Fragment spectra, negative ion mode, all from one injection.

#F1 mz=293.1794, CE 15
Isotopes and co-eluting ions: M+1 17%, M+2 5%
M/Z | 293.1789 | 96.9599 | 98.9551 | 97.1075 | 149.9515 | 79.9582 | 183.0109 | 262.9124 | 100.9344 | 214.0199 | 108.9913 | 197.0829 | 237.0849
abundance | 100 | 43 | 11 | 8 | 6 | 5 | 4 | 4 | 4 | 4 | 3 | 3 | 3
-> Tentatively Myristyl sulfate, CCCCCCCCCCCCCCOS(=O)(=O)O or a related isomer (C14H30O4S, [M-H]-). Retention time: 12.3 min.
Assigned peaks: 96.9599 HO4S- (loss of C14H28); 293.1789 C14H29O4S- precursor
Ranked candidates for C14H30O4S [M-H]-: sodium-tetradecyl-sulfate, CCCCC(CC)CCC(CC(C)C)OS(=O)(=O)O 30%; Myristyl sulfate, CCCCCCCCCCCCCCOS(=O)(=O)O 15%; 7-methyltridecyl hydrogen sulfate, CCCCCCC(C)CCCCCCOS(=O)(=O)O 7%; 8-methyltridecyl hydrogen sulfate, CCCCCC(C)CCCCCCCOS(=O)(=O)O 6%; 12-methyltridecyl hydrogen sulfate, CC(C)CCCCCCCCCCCOS(=O)(=O)O 6%; none of these 36%

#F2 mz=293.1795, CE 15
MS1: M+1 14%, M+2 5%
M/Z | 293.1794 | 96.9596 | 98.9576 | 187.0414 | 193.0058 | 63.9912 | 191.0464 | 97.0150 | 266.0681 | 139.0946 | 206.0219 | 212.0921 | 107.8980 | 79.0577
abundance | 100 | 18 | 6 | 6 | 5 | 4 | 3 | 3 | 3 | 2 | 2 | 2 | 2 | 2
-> C14H29O4S-; most likely C14H30O4S as [M-H]-. No structure assigned. Retention time: 12.2 min.

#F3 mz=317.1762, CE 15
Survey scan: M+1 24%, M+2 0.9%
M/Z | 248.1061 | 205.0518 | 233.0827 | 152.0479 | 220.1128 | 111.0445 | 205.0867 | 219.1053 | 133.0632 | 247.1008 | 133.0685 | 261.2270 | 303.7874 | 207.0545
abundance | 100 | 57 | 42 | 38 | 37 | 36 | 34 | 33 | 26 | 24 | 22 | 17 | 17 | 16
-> C19H25O4-; most likely C19H26O4 as [M-H]-. No structure assigned. Much of the strong signal is not assigned to this ion. Retention time: 12.4 min.

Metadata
MS platform: Waters SYNAPT G2-S
